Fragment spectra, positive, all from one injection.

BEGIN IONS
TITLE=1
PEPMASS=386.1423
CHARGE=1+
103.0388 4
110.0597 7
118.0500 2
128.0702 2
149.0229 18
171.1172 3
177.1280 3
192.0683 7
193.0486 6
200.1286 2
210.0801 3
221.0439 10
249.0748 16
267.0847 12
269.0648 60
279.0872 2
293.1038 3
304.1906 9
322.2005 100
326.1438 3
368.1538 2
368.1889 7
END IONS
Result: Likely formula C17H20O9 ([M+NH4]+, ion C17H24NO9+). Retention 629 s.
Peak formulas, by exact mass: 269.0648: C12H13O7+; 267.0847: C13H15O6+; 249.0748: C13H13O5+; 221.0439: C11H9O5+; 193.0486: C10H9O4+; 149.0229: C8H5O3+; 103.0388: C4H7O3+

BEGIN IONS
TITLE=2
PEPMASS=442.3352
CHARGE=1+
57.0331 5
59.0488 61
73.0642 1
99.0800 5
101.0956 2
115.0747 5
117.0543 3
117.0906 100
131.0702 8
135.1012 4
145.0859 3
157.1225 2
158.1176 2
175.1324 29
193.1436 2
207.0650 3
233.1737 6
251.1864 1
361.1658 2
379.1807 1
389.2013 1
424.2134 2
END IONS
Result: [M+NH4]+ of C21H44O8, probably PPG (7), CC(O)COC(C)COC(C)COC(C)COC(C)COC(C)COC(C)CO. Retention 655 s.
Ranked candidates for C21H44O8 [M+NH4]+: PPG (7), CC(O)COC(C)COC(C)COC(C)COC(C)COC(C)COC(C)CO, p=0.84; CC(O)COCC(C)OCC(C)OCC(C)OCC(C)OCC(C)OCC(C)O, p=0.03; other, p=0.13
Peak formulas, by exact mass: 233.1737: C12H25O4+; 175.1324: C9H19O3+; 135.1012: C6H15O3+; 131.0702: C6H11O3+; 117.0906: C6H13O2+; 115.0747: C6H11O2+; 99.0800: C6H11O+; 59.0488: C3H7O+; 57.0331: C3H5O+

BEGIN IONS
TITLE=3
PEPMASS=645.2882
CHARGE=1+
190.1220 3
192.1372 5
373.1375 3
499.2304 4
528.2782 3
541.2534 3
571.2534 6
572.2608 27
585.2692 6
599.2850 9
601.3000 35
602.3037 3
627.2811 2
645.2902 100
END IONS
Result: Likely formula C35H40N4O8 ([M+H]+, ion C35H41N4O8+). Retention 646 s.
Peak formulas, by exact mass: 645.2902: C35H41N4O8+ precursor; 627.2811: C35H39N4O7+ loss of H2O; 601.3000: C34H41N4O6+ loss of CO2; 599.2850: C34H39N4O6+ loss of CH2O2; 585.2692: C33H37N4O6+ loss of C2H4O2; 571.2534: C32H35N4O6+ loss of C3H6O2; 541.2534: C29H37N2O8+; 373.1375: C19H21N2O6+; 192.1372: C12H18NO+; 190.1220: C12H16NO+

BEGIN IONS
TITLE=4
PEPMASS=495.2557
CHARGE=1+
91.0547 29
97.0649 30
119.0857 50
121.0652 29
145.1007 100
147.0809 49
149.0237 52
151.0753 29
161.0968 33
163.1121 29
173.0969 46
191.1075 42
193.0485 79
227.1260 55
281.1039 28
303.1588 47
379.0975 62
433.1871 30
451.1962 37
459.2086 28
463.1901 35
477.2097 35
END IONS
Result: Ion formula probably C26H39O9+. Retention 633 s.
Peak formulas, by exact mass: 451.1962: C23H31O9+ loss of C3H8; 303.1588: C18H23O4+; 227.1260: C12H19O4+; 193.0485: C10H9O4+; 163.1121: C11H15O+; 151.0753: C9H11O2+; 149.0237: C8H5O3+; 147.0809: C10H11O+; 145.1007: C11H13+; 121.0652: C8H9O+; 119.0857: C9H11+; 97.0649: C6H9O+; 91.0547: C7H7+

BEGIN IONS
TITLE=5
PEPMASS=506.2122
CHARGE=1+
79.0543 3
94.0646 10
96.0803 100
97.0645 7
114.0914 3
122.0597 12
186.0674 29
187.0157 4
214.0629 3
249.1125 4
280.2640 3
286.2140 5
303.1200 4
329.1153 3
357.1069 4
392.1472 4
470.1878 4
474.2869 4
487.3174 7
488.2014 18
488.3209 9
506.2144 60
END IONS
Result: Neutral losses: H2O to 488.2014. By mass alone: 122.0597 C7H8NO+, 97.0645 C6H9O+, 96.0803 C6H10N+, 94.0646 C6H8N+. Retention 604 s.

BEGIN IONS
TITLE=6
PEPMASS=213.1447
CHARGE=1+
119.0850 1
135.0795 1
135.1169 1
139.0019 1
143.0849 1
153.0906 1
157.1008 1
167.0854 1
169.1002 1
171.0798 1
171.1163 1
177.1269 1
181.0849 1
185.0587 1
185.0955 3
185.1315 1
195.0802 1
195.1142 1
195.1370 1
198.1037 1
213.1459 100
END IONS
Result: Ion formula probably C10H22NaO3+. Another ion of the same compound would help confirm this. Retention 603 s.

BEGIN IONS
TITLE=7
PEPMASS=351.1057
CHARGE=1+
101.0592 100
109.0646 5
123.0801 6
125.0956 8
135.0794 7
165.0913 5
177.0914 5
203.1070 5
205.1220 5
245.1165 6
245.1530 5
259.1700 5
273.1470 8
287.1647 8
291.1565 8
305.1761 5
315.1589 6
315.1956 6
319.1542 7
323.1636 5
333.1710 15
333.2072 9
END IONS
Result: By mass alone: 125.0956 C8H13O+, 123.0801 C8H11O+, 101.0592 C5H9O2+. Retention 657 s.

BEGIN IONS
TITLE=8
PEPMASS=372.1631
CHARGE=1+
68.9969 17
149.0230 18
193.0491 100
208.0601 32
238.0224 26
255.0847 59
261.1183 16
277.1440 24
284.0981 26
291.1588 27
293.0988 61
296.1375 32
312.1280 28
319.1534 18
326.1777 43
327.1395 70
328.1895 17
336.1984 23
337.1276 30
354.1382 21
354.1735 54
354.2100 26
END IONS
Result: Ion formula probably C17H26NO8+. Retention 613 s.

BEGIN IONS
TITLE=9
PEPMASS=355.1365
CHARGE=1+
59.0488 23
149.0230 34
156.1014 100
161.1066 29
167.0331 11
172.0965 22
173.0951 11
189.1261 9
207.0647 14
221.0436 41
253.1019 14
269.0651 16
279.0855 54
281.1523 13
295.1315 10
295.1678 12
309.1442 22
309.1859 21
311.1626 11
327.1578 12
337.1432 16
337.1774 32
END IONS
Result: Ion formula probably C17H23O8+. Retention 643 s.

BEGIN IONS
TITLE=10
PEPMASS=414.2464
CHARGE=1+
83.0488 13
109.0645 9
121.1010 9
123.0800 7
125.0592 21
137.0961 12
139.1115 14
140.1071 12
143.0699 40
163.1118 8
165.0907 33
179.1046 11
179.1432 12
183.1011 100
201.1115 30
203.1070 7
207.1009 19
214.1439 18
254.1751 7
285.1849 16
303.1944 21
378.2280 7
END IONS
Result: Likely formula C21H35NO7 ([M+H]+, ion C21H36NO7+). Retention 638 s.
Peak formulas, by exact mass: 303.1944: C19H27O3+; 285.1849: C19H25O2+; 254.1751: C14H24NO3+; 214.1439: C11H20NO3+; 207.1009: C12H15O3+; 201.1115: C10H17O4+; 183.1011: C10H15O3+; 179.1432: C12H19O+; 165.0907: C10H13O2+; 163.1118: C11H15O+; 143.0699: C7H11O3+; 140.1071: C8H14NO+; 139.1115: C9H15O+; 137.0961: C9H13O+; 125.0592: C7H9O2+; 123.0800: C8H11O+; 121.1010: C9H13+; 109.0645: C7H9O+; 83.0488: C5H7O+

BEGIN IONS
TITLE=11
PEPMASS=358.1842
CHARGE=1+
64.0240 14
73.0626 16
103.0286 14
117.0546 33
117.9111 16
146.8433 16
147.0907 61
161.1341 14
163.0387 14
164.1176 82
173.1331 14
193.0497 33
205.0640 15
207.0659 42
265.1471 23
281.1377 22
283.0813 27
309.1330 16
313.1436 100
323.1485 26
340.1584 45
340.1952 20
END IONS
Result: Ion formula probably C17H28NO7+. A better scan would help confirm this. Retention 611 s.

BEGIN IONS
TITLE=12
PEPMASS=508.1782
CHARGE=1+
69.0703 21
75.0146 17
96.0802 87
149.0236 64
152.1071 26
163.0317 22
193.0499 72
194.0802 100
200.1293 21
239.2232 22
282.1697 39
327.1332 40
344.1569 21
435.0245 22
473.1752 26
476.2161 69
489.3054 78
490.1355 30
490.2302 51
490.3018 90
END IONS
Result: By mass alone: 152.1071 C9H14NO+, 96.0802 C6H10N+, 69.0703 C5H9+. Retention 634 s.

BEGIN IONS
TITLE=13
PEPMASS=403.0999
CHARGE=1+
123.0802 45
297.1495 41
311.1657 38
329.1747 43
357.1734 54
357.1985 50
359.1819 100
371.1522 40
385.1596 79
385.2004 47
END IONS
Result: Ion formula probably C20H19O9+. A better scan would help confirm this. Retention 649 s.

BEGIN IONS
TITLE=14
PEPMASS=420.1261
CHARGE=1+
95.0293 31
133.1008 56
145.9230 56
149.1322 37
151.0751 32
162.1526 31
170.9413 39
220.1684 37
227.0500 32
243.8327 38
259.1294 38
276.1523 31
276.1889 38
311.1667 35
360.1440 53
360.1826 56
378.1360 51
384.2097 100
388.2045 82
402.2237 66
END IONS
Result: Ion formula C20H22NO9+; adduct and structure open. A better scan would help confirm this. Retention 651 s.

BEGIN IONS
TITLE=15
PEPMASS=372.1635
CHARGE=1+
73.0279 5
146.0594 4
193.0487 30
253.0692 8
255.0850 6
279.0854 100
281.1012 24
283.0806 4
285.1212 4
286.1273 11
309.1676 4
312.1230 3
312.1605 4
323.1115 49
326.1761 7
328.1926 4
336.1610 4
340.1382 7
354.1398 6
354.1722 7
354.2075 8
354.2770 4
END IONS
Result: Likely formula C17H22O8 ([M+NH4]+, ion C17H26NO8+). Retention 645 s.
Peak formulas, by exact mass: 340.1382: C16H22NO7+ loss of CH4O; 323.1115: C16H19O7+ loss of CH7NO; 286.1273: C13H20NO6+ loss of C4H6O2; 281.1012: C14H17O6+ loss of C3H9NO2; 279.0854: C14H15O6+ loss of C3H11NO2; 255.0850: C12H15O6+; 253.0692: C12H13O6+; 193.0487: C10H9O4+; 73.0279: C3H5O2+

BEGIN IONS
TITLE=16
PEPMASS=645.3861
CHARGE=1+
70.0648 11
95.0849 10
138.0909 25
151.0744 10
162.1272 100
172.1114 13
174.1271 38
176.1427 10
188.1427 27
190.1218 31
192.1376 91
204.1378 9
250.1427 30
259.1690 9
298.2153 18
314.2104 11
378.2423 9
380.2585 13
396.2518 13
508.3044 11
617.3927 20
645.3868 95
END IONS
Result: Neutral losses: CO to 617.3927. Ranked ion formulas (unconfirmed): C39H53N2O6+ (100% of fragment height). If right, neutral C39H52N2O6, [M+H]+. Under C39H53N2O6+: fragment formulas: 617.3927 C38H53N2O5+, 508.3044 C31H42NO5+, 396.2518 C25H34NO3+, 380.2585 C25H34NO2+, 378.2423 C25H32NO2+, 314.2104 C20H28NO2+, 298.2153 C20H28NO+, 259.1690 C17H23O2+, 250.1427 C14H20NO3+, 204.1378 C13H18NO+, 192.1376 C12H18NO+, 190.1218 C12H16NO+, 188.1427 C13H18N+, 176.1427 C12H18N+, 174.1271 C12H16N+, 172.1114 C12H14N+, 162.1272 C11H16N+, 151.0744 C9H11O2+, 138.0909 C8H12NO+, 95.0849 C7H11+, 70.0648 C4H8N+. Retention 657 s.

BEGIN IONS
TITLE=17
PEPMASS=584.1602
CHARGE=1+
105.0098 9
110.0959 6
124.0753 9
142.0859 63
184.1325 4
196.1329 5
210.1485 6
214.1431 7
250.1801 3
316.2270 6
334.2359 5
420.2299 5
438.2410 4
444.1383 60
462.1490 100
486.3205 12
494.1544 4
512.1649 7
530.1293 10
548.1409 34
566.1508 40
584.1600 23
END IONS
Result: Neutral losses: H2O to 566.1508, 2 H2O to 548.1409, 3 H2O to 530.1293. By mass alone: 142.0859 C7H12NO2+, 124.0753 C7H10NO+, 110.0959 C7H12N+. Retention 594 s.

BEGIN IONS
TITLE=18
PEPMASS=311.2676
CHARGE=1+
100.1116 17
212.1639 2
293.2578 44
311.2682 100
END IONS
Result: [M+H]+ of C18H34N2O2; best candidate, uncertain: 1,8-diazacycloicosane-9,20-dione, O=C1CCCCCCCCCCC(=O)NCCCCCCN1. Retention 639 s.
Ranked candidates for C18H34N2O2 [M+H]+: 1,8-diazacycloicosane-9,20-dione, O=C1CCCCCCCCCCC(=O)NCCCCCCN1, p=0.52; other, p=0.48
Peak formulas, by exact mass: 311.2682: C18H35N2O2+ precursor; 293.2578: C18H33N2O+ loss of H2O; 212.1639: C12H22NO2+ loss of C6H13N; 100.1116: C6H14N+

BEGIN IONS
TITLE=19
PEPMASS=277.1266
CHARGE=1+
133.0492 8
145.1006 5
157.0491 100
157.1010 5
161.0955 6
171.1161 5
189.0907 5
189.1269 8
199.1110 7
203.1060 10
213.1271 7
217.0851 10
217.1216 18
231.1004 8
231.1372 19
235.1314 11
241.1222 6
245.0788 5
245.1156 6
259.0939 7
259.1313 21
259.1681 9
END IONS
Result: [M+H]+ of C12H20O7; probably Triethyl citrate, CCOC(=O)CC(O)(CC(=O)OCC)C(=O)OCC or a near isomer. Retention 600 s.
Ranked candidates for C12H20O7 [M+H]+: Triethyl citrate, CCOC(=O)CC(O)(CC(=O)OCC)C(=O)OCC, p=0.44; diethyl 3-hydroxy-3-(2-methoxyacetyl)pentanedioate, CCOC(=O)CC(O)(CC(=O)OCC)C(=O)COC, p=0.03; other, p=0.53
Peak formulas, by exact mass: 161.0955: C11H13O+; 157.0491: C7H9O4+; 145.1006: C11H13+; 133.0492: C5H9O4+

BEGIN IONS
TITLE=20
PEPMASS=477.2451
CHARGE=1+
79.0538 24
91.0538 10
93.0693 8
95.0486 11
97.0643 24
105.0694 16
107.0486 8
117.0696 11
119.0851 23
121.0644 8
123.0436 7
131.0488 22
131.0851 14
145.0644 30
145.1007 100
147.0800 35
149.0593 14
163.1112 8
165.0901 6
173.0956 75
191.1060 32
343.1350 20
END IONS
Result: Ion formula probably C22H33N6O6+. This spectrum alone may not be enough to confirm it. Retention 637 s.
Peak formulas, by exact mass: 343.1350: C12H19N6O6+; 191.1060: C12H15O2+; 173.0956: C12H13O+; 165.0901: C10H13O2+; 163.1112: C11H15O+; 149.0593: C9H9O2+; 147.0800: C10H11O+; 145.1007: C11H13+; 145.0644: C10H9O+; 131.0851: C10H11+; 131.0488: C9H7O+; 123.0436: C7H7O2+; 121.0644: C8H9O+; 119.0851: C9H11+; 117.0696: C9H9+; 107.0486: C7H7O+; 105.0694: C8H9+; 97.0643: C6H9O+; 95.0486: C6H7O+; 93.0693: C7H9+; 91.0538: C7H7+; 79.0538: C6H7+

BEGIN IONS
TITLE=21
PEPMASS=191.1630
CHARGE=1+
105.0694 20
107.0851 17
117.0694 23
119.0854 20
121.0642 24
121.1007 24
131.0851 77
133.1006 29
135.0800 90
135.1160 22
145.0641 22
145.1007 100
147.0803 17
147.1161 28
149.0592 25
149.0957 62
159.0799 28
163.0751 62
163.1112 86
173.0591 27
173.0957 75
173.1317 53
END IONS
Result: Ion formula probably C10H23O3+. A better scan would help confirm this. Retention 603 s.

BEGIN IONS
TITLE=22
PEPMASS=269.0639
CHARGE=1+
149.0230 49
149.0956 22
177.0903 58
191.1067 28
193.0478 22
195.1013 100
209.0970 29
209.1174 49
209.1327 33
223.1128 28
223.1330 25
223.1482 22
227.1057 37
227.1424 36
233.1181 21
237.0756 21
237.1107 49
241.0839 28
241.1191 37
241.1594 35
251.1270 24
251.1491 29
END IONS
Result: Likely formula C12H12O7 ([M+H]+, ion C12H13O7+). Retention 629 s.

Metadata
Source given for the study: environmental samples
Acquired on: LTQ Orbitrap Elite
Extract: solid phase extraction, PPL 200 mg
Material: bulk seawater dissolved organic matter
Dataset: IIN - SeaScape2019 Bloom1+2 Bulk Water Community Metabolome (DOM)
